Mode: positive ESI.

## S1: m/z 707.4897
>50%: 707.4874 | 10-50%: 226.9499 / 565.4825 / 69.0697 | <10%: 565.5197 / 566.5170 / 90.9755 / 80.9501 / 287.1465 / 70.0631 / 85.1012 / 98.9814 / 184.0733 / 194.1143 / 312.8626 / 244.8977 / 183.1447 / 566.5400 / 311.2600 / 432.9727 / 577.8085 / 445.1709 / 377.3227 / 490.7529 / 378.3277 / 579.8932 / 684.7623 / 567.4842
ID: Small ions: 85.1012 C6H13+, 69.0697 C5H9+. tR 18.3 min.

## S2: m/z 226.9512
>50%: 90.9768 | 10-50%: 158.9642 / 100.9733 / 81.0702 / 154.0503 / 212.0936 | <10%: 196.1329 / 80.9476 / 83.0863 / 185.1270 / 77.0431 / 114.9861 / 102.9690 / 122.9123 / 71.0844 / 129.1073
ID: Likely inorganic or metal-containing ion. A better scan would help confirm this. tR 18.4 min.

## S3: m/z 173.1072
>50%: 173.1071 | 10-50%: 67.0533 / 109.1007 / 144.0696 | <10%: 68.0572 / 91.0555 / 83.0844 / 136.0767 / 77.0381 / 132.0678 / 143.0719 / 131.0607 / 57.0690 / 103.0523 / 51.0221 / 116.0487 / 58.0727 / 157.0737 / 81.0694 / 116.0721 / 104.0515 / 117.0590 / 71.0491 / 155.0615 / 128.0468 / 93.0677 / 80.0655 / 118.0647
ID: Best ion formula, uncertain: C11H13N2+. tR 18.4 min.

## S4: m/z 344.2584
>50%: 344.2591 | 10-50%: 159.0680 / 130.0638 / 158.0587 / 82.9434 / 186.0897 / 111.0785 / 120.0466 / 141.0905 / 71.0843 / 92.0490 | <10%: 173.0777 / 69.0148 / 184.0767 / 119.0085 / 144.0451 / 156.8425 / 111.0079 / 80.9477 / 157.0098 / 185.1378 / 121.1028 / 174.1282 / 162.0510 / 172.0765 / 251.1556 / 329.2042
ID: Best ion formula, uncertain: C22H34NO2+. tR 18.4 min.

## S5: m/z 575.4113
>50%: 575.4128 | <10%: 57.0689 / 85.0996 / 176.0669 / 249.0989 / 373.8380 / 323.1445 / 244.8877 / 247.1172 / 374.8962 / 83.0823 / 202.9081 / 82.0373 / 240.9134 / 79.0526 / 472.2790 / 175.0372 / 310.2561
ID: Best ion formula, uncertain: C29H60NaO9+. This ion alone may not settle the call. tR 18.4 min.

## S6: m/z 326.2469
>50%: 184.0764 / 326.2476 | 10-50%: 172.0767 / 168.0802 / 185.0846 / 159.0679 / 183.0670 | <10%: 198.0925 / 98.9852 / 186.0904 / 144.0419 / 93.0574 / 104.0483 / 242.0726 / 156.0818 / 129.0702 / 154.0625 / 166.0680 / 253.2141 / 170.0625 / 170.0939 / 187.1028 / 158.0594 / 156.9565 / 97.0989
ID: Ranked ion formulas (unconfirmed): C22H32NO+ (52% of fragment height). The first would be C22H31NO as [M+H]+. Under C22H32NO+: fragments: 198.0925 C13H12NO+, 184.0764 C12H10NO+, 172.0767 C11H10NO+, 168.0802 C12H10N+, 156.0818 C11H10N+, 129.0702 C10H9+. tR 18.5 min.

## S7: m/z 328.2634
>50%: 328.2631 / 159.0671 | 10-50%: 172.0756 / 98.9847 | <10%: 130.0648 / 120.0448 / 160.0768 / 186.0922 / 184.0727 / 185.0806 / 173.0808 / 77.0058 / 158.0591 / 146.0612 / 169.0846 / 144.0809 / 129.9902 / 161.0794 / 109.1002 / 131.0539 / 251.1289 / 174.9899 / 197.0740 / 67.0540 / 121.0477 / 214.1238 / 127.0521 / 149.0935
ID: Best ion formula, uncertain: C22H34NO+. A better scan would help confirm this. tR 18.5 min.
Assigned peaks: 120.0448 = C7H6NO+; 130.0648 = C9H8N+ (loss of C13H26O); 144.0809 = C10H10N+ (loss of C12H24O); 146.0612 = C9H8NO+ (loss of C13H26); 159.0671 = C10H9NO+•; 160.0768 = C10H10NO+ (loss of C12H24); 172.0756 = C11H10NO+ (loss of C11H24); 186.0922 = C12H12NO+ (loss of C10H22); 328.2631 = C22H34NO+ precursor
Ranked candidates for C22H33NO [M+H]+: 2-Tridecyl-1H-quinolin-4-one, CCCCCCCCCCCCCc1cc(=O)c2ccccc2[nH]1 (0.29); 2-dodecyl-1-methylquinolin-4-one, CCCCCCCCCCCCc1cc(=O)c2ccccc2n1C (0.03); none of these (0.68)

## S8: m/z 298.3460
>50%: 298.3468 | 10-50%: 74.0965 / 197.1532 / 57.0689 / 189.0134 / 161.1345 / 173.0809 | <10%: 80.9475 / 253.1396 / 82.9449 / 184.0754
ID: Composition C20H44N+; not identified further. tR 18.5 min.

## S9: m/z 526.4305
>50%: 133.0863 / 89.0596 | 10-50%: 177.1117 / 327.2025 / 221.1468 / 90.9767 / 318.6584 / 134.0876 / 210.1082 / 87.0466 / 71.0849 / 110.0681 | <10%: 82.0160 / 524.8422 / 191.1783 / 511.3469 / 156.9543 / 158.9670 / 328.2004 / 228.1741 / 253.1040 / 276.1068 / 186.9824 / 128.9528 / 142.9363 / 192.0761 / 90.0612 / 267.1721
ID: Best ion formula, uncertain: C27H60NO8+. tR 18.6 min.
Assigned peaks: 71.0849 = C5H11+; 228.1741 = C16H22N+; 327.2025 = C14H31O8+ (loss of C13H29N)
Ranked candidates for C27H56O8 [M+NH4]+: CCCCCCCCCCCCCOCCOCCOCCOCCOCCOCCOCCO (0.10); CC(C)CCCCCCCCCCOCCOCCOCCOCCOCCOCCOCCO (0.03); none of these (0.87)

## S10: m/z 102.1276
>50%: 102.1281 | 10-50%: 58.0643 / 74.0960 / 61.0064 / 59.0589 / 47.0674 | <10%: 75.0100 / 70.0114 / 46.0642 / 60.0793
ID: Composition C6H16N+; not identified further. A better scan would help confirm this. tR 18.7 min.

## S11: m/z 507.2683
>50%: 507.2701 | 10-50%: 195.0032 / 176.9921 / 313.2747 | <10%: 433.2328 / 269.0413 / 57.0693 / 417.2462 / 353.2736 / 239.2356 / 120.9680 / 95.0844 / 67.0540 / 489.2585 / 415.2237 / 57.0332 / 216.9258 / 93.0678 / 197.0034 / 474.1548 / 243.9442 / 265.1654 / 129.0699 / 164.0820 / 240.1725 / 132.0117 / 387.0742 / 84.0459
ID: A weak lead: LPG 16:0, C22H45O9P, [M+Na]+. tR 18.8 min.
Assigned peaks: 57.0332 = C3H5O+; 57.0693 = C4H9+; 67.0540 = C5H7+; 120.9680 = C2H2O4P+; 129.0699 = C10H9+; 176.9921 = C3H7NaO5P+; 195.0032 = C3H9NaO6P+; 265.1654 = C12H25O6+; 313.2747 = C19H37O3+ (loss of C3H8NaO6P); 433.2328 = C19H39NaO7P+ (loss of C3H6O2); 489.2585 = C22H43NaO8P+ (loss of H2O); 507.2701 = C22H45NaO9P+ precursor

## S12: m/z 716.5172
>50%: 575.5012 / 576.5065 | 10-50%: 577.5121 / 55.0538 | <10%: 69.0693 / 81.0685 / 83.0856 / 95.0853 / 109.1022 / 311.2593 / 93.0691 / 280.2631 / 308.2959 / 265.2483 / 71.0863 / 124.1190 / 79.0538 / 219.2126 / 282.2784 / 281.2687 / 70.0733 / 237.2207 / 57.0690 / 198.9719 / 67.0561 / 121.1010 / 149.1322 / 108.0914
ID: Composition C39H75NO8P+; not identified further. tR 18.8 min.

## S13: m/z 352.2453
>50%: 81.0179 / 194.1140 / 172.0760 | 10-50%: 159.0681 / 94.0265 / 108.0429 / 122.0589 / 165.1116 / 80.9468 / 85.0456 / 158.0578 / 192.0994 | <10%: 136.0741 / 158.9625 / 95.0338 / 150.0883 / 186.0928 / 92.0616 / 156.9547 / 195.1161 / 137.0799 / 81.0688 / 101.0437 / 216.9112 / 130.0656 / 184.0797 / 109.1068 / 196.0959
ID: Best ion formula, uncertain: C18H35NNaO4+. A better scan would help confirm this. tR 18.8 min.

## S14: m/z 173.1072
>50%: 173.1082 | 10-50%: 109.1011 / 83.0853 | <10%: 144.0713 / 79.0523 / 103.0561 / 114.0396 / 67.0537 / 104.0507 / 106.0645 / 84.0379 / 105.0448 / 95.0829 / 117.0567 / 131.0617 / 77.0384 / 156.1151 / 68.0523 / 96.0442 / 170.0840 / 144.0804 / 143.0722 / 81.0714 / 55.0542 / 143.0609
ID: Composition C11H13N2+; not identified further. tR 18.8 min.

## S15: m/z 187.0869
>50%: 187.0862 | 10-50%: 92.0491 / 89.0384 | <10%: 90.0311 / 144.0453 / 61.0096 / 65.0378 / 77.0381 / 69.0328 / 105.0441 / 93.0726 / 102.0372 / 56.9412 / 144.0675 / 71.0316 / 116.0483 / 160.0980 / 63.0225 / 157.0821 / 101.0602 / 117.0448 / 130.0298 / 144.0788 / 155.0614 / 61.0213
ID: [M+H]+ of C11H10N2O; best candidate, uncertain: Deoxyvasicinone, O=c1c2ccccc2nc2n1CCC2. A better scan would help confirm this. tR 18.8 min.
Assigned peaks: 63.0225 = C5H3+ (loss of C6H8N2O); 65.0378 = C5H5+ (loss of C6H6N2O); 69.0328 = C4H5O+ (loss of C7H6N2); 77.0381 = C6H5+ (loss of C5H6N2O); 89.0384 = C7H5+ (loss of C4H6N2O); 92.0491 = C6H6N+ (loss of C5H5NO); 105.0441 = C6H5N2+ (loss of C5H6O); 117.0448 = C7H5N2+ (loss of C4H6O); 144.0453 = C9H6NO+ (loss of C2H5N); 144.0675 = C9H8N2+•; 155.0614 = C10H7N2+ (loss of CH4O); 187.0862 = C11H11N2O+ precursor
Ranked candidates for C11H10N2O [M+H]+: Deoxyvasicinone, O=c1c2ccccc2nc2n1CCC2 (0.53); none of these (0.47)

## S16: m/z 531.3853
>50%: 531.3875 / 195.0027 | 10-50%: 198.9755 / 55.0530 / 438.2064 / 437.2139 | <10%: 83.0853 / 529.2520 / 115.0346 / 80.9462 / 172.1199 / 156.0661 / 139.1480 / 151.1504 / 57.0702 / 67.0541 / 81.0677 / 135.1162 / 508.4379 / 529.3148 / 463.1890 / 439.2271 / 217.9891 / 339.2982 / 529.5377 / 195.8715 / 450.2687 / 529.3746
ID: Small ions: 156.0661 C7H10NO3+, 139.1480 C10H19+, 135.1162 C10H15+, 83.0853 C6H11+, 67.0541 C5H7+, 57.0702 C4H9+. tR 18.8 min.

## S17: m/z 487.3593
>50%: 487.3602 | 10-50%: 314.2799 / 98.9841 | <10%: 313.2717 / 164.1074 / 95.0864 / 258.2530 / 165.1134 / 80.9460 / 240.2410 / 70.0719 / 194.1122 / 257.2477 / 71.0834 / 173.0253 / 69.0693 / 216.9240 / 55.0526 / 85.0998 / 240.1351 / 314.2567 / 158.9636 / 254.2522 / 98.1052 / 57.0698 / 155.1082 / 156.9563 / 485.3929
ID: Small ions: 164.1074 C10H14NO+, 95.0864 C7H11+, 69.0693 C5H9+, 57.0698 C4H9+. tR 18.8 min.

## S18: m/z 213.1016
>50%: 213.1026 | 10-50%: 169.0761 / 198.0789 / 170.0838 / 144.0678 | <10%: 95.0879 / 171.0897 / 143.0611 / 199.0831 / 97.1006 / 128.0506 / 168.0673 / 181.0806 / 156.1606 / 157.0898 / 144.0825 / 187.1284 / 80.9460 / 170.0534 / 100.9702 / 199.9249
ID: [M+H]+ of C13H12N2O; best candidate, uncertain: Harmine, COc1ccc2c(c1)[nH]c1c(C)nccc12. A better scan would help confirm this. tR 19.0 min.
Assigned peaks: 128.0506 = C9H6N+ (loss of C4H7NO); 143.0611 = C9H7N2+ (loss of C4H6O); 144.0678 = C9H8N2+•; 169.0761 = C11H9N2+ (loss of C2H4O); 170.0838 = C11H10N2+•; 198.0789 = C12H10N2O+•; 213.1026 = C13H13N2O+ precursor
Ranked candidates for C13H12N2O [M+H]+: Harmine, COc1ccc2c(c1)[nH]c1c(C)nccc12 (0.63); 4-Methoxy-1-methyl-9h-pyrido[3,4-b]indole, COc1cnc(C)c2[nH]c3ccccc3c12 (0.11); 6-Methoxyharman, COc1ccc2[nH]c3c(C)nccc3c2c1 (0.07); none of these (0.19)

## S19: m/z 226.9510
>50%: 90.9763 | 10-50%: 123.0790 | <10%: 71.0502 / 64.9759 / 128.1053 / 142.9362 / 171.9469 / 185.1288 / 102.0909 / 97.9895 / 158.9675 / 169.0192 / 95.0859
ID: Likely salt cluster ion: C3HO4F3Na3+. tR 19.0 min.

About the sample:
Organism: Pseudomonas aeruginosa
Acquired on: timsTOF Pro
Preparation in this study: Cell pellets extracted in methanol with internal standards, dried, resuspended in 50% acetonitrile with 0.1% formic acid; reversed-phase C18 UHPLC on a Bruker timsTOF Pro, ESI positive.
Sample: medium: LB medium; extract: methanol; time: grown to OD600 about 2; material: bacterial cell pellet; strain: isolate F2224; method: reversed-phase C18 LC-MS, ESI positive, timsTOF Pro
Dataset: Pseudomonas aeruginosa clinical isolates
